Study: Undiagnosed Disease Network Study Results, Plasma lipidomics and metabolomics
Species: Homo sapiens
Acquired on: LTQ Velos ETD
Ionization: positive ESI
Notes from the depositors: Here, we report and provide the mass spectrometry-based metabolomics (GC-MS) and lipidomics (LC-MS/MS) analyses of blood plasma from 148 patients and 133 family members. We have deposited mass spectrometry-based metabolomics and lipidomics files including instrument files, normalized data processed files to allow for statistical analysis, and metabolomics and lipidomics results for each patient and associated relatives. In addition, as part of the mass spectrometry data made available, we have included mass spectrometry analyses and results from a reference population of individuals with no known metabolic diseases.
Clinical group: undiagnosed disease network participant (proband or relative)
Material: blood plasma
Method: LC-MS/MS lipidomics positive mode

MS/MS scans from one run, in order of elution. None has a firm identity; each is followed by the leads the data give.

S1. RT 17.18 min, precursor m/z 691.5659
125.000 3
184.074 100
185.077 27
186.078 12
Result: Likely inorganic or metal-containing ion. This scan alone may not settle the call. Confidence 0.72.

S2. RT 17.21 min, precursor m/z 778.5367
146.982 52 C2H5NaO4P+
184.074 2
439.223 1
465.238 3
573.488 29 C37H65O4+
595.471 100
719.463 57 C39H69NaO8P+ (loss of C3H9N)
778.537 34 precursor
Result: Tentative composition C42H78NNaO8P+. Class: Glycerophospholipids. Confidence 0.51.

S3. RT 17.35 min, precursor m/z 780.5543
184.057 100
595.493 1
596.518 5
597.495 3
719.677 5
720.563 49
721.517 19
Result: Tentative composition C44H79NO8P+.

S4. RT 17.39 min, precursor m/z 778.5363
146.982 51 C2H5NaO4P+
184.074 1
439.223 1
465.239 4
524.313 1
573.488 29 C37H65O4+
595.471 100
719.463 56 C39H69NaO8P+ (loss of C3H9N)
778.537 33 precursor
Result: Tentative composition C42H78NNaO8P+. Class: Glycerophospholipids. Confidence 0.51.

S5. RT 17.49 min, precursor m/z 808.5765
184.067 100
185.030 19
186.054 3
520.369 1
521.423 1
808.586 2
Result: Tentative composition C46H81NO8P+. What was isolated is the M+2 isotope of that ion.

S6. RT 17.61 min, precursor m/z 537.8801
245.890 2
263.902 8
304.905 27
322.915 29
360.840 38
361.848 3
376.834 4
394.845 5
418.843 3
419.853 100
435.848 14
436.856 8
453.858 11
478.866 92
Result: Likely inorganic or metal-containing ion. Confidence 0.80.

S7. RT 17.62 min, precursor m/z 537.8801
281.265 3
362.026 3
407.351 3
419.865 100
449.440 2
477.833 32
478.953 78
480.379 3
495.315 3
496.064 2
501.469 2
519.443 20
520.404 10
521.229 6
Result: Likely inorganic or metal-containing ion. This scan alone may not settle the call. Confidence 0.78.

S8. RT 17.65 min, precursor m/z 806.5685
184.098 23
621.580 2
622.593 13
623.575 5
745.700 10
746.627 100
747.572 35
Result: Tentative composition C46H81NO8P+. This scan alone may not settle the call. Some main peaks are unassigned, so the spectrum may be mixed.

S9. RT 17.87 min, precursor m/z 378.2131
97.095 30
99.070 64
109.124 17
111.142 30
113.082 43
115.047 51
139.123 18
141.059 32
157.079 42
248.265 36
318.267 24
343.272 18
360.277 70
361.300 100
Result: Tentative composition C17H32NO8+. This scan alone may not settle the call.

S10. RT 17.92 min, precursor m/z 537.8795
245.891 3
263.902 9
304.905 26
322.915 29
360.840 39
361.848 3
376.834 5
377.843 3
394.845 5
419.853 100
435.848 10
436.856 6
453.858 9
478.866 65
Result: Likely inorganic or metal-containing ion. Confidence 0.80.

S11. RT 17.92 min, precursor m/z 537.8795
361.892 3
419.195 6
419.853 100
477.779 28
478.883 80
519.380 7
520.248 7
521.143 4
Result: Likely inorganic or metal-containing ion. This scan alone may not settle the call. Confidence 0.78.

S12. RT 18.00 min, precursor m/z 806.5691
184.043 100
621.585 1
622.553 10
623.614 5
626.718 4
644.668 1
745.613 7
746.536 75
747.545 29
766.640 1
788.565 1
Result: Tentative composition C46H81NO8P+. This scan alone may not settle the call.

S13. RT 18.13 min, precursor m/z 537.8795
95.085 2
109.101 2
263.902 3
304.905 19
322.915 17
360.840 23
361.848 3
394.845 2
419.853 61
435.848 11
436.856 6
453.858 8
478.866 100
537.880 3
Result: Likely inorganic or metal-containing ion. Confidence 0.80.

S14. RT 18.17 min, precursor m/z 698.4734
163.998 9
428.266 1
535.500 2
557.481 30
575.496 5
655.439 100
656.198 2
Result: Ion formula C36H70NNaO8P+; adduct and structure open. This scan alone may not settle the call. Some main peaks are unassigned, so the spectrum may be mixed.

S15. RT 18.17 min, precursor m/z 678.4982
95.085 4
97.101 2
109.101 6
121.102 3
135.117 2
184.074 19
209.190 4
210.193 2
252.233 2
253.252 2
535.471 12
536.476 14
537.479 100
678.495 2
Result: Tentative composition C36H71NO8P+. What was isolated is the M+2 isotope of that ion. Confidence 0.54.

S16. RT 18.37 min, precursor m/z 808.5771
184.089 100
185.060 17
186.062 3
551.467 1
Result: A weak lead: PC 38:6, C46H80NO8P, [M+H]+. What was isolated is the M+2 isotope of that ion. Confidence 0.51.

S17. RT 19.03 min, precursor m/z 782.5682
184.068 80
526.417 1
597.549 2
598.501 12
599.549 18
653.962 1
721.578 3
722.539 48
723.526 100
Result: Tentative composition C44H81NO8P+.

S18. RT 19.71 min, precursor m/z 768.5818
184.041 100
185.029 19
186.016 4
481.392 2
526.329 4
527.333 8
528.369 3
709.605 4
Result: Tentative composition C44H81NO7P+. What was isolated is the M+2 isotope of that ion.

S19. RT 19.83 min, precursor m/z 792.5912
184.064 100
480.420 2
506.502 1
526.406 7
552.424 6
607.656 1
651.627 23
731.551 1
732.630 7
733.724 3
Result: Tentative composition C46H83NO7P+. This scan alone may not settle the call.

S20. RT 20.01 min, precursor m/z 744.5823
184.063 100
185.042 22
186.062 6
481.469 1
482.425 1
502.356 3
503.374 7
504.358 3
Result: Tentative composition C42H81NO7P+. What was isolated is the M+2 isotope of that ion.

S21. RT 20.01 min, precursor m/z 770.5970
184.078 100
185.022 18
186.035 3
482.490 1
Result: Tentative composition C44H83NO7P+. What was isolated is the M+2 isotope of that ion.

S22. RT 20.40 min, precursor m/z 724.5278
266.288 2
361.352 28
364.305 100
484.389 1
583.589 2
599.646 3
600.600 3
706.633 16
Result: Tentative composition C41H75NO7P+. This scan alone may not settle the call.

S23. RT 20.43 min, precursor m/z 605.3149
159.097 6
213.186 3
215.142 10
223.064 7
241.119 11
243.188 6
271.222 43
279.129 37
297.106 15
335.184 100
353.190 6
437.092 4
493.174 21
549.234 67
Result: Ion formula C33H51O6P2+; adduct and structure open. This scan alone may not settle the call.

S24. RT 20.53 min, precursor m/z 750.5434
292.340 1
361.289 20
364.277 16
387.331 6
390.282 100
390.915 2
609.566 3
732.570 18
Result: Ion formula C43H77NO7P+; adduct and structure open. This scan alone may not settle the call.

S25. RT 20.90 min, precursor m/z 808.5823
146.982 52 C2H5NaO4P+
184.074 2
465.238 3
524.313 1
603.536 29 C39H71O4+
625.517 100
749.510 64 C41H75NaO8P+ (loss of C3H9N)
808.585 41 precursor
Result: Tentative composition C44H84NNaO8P+. Class: Glycerophospholipids. Confidence 0.64.

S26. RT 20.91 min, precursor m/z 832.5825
146.982 41 C2H5NaO4P+
184.074 1
341.306 6 C21H41O3+
469.269 2
489.238 4 C25H39NaO6P+
506.364 2
627.535 14
648.561 1
649.517 100
773.508 16 C43H75NaO8P+ (loss of C3H9N)
832.583 5 precursor
Result: A weak lead: PC 38:4, C46H84NO8P, [M+Na]+. Confidence 0.50.

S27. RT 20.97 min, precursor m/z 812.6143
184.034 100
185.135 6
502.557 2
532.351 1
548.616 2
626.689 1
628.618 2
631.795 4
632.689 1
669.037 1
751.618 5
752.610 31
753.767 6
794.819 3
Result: Ion formula C46H87NO8P+; adduct and structure open. This scan alone may not settle the call.

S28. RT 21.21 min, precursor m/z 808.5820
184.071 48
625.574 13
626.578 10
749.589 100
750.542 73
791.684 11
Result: Tentative composition C44H84NNaO8P+. This scan alone may not settle the call.

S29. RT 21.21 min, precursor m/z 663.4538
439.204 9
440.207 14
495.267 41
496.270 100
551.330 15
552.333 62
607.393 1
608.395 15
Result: Likely Tris(2,4-di-tert-butylphenyl)phosphate, CC(C)(C)c1ccc(OP(=O)(Oc2ccc(C(C)(C)C)cc2C(C)(C)C)Oc2ccc(C(C)(C)C)cc2C(C)(C)C)c(C(C)(C)C)c1 (C42H63O4P, [M+H]+).
